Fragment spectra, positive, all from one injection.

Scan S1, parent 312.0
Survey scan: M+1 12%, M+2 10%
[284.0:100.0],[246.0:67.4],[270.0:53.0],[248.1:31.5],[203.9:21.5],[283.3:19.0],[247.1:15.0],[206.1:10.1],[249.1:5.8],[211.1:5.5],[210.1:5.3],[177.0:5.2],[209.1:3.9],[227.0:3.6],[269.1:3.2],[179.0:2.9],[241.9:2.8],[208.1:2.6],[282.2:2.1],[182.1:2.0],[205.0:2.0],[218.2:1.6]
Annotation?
Reads as inorganic or metal-containing ion. A better scan would help confirm this. It comes off at 0.5 min. Energy setting: 35.

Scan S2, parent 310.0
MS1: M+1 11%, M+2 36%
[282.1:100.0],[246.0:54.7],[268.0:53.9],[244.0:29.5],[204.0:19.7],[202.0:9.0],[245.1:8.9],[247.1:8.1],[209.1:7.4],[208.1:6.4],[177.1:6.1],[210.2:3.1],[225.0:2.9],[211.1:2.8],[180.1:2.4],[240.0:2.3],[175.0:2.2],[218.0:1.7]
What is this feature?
Reads as inorganic or metal-containing ion. A better scan would help confirm this. It comes off at 0.5 min. Energy setting: 35.

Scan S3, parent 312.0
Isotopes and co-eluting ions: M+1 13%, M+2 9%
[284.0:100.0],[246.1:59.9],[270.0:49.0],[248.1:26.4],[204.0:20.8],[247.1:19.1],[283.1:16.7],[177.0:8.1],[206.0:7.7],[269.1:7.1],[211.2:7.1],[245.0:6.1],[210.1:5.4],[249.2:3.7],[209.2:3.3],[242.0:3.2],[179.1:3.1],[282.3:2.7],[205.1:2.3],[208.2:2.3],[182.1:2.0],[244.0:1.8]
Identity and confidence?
Reads as inorganic or metal-containing ion. A better scan would help confirm this. It comes off at 0.5 min. Energy setting: 35.

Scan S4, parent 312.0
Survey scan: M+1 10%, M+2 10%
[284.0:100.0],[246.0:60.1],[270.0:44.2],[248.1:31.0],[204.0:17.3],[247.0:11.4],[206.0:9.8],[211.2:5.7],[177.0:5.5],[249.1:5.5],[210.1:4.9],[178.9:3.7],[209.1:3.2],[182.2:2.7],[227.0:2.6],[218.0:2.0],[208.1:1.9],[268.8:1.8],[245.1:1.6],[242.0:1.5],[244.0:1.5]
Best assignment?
Reads as inorganic or metal-containing ion. A better scan would help confirm this. It comes off at 0.7 min. Energy setting: 35.

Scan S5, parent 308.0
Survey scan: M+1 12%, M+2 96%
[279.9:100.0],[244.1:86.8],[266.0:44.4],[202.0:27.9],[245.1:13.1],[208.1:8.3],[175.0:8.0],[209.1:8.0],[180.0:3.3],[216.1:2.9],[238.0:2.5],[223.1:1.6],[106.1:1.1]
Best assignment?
Reads as inorganic or metal-containing ion. A better scan would help confirm this. It comes off at 0.5 min. Energy setting: 35.

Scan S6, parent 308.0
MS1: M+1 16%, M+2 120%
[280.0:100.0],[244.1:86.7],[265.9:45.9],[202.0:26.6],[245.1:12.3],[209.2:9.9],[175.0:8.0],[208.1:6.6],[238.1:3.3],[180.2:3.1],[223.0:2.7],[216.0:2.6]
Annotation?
Reads as inorganic or metal-containing ion. A better scan would help confirm this. It comes off at 0.6 min. Energy setting: 35.

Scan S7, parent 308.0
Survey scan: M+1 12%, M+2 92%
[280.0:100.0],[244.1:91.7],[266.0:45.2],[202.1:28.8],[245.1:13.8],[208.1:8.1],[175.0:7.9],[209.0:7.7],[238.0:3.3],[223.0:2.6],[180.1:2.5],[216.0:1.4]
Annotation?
Reads as inorganic or metal-containing ion. A better scan would help confirm this. It comes off at 0.5 min. Energy setting: 35.

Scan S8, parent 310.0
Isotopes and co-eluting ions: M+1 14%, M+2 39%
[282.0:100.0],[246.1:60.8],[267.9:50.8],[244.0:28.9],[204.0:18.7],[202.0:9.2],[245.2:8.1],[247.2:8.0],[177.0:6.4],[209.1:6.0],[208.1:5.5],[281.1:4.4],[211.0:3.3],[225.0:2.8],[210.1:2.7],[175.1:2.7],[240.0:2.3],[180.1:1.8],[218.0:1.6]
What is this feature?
Reads as inorganic or metal-containing ion. It comes off at 0.6 min. Energy setting: 35.

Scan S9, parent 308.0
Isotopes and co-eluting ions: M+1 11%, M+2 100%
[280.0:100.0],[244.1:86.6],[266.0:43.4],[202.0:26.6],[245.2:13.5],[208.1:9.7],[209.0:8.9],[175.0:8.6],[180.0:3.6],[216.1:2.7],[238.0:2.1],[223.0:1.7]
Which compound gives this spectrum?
Reads as inorganic or metal-containing ion. A better scan would help confirm this. It comes off at 0.7 min. Energy setting: 35.

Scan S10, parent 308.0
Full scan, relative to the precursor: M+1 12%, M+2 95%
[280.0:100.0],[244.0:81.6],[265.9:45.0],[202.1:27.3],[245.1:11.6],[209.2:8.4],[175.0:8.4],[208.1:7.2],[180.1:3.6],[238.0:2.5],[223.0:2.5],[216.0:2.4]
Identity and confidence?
Reads as inorganic or metal-containing ion. A better scan would help confirm this. It comes off at 0.6 min. Energy setting: 35.

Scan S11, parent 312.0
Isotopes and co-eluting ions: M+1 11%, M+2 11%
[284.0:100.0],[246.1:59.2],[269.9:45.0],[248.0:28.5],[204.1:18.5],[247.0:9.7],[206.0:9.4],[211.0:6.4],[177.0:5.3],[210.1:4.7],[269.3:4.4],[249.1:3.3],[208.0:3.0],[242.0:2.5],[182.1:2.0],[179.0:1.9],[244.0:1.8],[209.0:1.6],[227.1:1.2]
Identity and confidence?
Reads as inorganic or metal-containing ion. It comes off at 0.5 min. Energy setting: 35.

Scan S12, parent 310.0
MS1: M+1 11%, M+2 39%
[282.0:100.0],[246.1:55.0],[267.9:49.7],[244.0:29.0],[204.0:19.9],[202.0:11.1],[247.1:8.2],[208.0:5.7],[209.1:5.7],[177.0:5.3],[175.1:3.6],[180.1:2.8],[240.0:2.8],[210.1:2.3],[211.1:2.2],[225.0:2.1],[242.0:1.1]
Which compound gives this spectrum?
Reads as inorganic or metal-containing ion. A better scan would help confirm this. It comes off at 0.6 min. Energy setting: 35.

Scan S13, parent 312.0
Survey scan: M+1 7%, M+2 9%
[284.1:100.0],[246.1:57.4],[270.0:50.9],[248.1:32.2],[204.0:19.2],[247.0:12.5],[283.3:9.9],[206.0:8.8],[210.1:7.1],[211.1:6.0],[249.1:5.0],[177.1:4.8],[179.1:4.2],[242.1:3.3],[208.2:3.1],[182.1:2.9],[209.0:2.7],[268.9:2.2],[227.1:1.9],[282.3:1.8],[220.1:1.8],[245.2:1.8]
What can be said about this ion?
Reads as inorganic or metal-containing ion. A better scan would help confirm this. It comes off at 0.5 min. Energy setting: 35.

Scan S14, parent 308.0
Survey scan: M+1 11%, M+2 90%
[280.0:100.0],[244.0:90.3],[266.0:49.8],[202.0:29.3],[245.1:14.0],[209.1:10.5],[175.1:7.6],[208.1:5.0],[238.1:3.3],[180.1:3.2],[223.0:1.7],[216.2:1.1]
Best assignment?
Reads as inorganic or metal-containing ion. A better scan would help confirm this. It comes off at 0.6 min. Energy setting: 35.

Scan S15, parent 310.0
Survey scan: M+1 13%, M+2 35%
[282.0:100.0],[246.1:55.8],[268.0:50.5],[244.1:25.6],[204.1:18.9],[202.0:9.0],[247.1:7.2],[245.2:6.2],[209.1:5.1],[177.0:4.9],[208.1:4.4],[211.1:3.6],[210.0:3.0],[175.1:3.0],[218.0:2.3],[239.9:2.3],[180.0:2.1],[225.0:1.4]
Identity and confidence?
Reads as inorganic or metal-containing ion. A better scan would help confirm this. It comes off at 0.7 min. Energy setting: 35.

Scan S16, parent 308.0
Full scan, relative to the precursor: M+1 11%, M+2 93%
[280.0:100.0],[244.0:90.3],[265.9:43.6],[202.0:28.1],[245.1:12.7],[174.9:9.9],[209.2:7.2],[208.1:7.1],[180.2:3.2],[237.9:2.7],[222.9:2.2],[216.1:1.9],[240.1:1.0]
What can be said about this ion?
Reads as inorganic or metal-containing ion. A better scan would help confirm this. It comes off at 0.5 min. Energy setting: 35.

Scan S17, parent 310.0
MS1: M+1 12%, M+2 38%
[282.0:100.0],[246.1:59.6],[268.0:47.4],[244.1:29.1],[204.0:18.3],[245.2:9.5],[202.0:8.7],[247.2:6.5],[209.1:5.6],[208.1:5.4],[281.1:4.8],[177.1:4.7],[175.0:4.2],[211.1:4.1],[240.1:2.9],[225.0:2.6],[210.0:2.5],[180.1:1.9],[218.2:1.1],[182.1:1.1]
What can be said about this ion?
Reads as inorganic or metal-containing ion. A better scan would help confirm this. It comes off at 0.5 min. Energy setting: 35.

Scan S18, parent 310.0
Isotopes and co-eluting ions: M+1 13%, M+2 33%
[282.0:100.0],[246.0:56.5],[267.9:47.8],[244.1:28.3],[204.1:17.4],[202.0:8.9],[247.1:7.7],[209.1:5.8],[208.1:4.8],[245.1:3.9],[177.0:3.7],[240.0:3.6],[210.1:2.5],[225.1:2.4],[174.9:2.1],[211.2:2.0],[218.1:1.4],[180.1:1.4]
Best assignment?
Reads as inorganic or metal-containing ion. A better scan would help confirm this. It comes off at 0.6 min. Energy setting: 35.

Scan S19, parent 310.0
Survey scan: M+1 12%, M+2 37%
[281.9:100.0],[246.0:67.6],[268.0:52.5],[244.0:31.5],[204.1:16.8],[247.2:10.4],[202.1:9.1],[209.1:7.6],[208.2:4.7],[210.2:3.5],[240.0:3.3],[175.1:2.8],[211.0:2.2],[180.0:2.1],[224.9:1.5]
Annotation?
Reads as inorganic or metal-containing ion. A better scan would help confirm this. It comes off at 0.5 min. Energy setting: 35.

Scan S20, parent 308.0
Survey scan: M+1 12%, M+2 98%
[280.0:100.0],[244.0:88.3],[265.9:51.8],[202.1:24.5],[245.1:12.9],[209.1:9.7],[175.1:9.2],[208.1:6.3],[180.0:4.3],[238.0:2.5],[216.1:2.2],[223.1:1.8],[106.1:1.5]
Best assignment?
Reads as inorganic or metal-containing ion. A better scan would help confirm this. It comes off at 0.6 min. Energy setting: 35.

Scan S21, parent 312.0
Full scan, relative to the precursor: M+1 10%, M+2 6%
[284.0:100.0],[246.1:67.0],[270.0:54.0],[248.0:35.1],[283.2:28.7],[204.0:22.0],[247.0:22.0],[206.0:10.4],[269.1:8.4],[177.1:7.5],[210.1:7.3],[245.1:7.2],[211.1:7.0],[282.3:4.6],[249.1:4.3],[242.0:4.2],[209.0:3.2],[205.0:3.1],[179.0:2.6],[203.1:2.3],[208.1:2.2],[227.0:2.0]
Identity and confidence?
Reads as inorganic or metal-containing ion. A better scan would help confirm this. It comes off at 0.6 min. Energy setting: 35.

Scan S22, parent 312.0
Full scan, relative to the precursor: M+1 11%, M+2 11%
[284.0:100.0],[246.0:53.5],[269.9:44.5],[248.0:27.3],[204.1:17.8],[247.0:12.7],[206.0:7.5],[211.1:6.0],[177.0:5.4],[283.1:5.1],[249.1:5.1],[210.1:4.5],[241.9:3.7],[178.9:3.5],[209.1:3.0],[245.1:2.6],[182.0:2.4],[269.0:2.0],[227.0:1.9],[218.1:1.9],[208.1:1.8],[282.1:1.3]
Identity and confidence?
Reads as inorganic or metal-containing ion. A better scan would help confirm this. It comes off at 0.6 min. Energy setting: 35.

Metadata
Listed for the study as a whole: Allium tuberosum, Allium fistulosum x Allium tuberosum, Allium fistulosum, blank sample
Acquired on: LTQ-FT (Thermo Fisher Scientific)
Sample metadata: organism: Allium fistulosum; cultivar: Nissatonegi; tissue: leaf
Project: Comaparaive metabolite analysis of three Allium species
Repository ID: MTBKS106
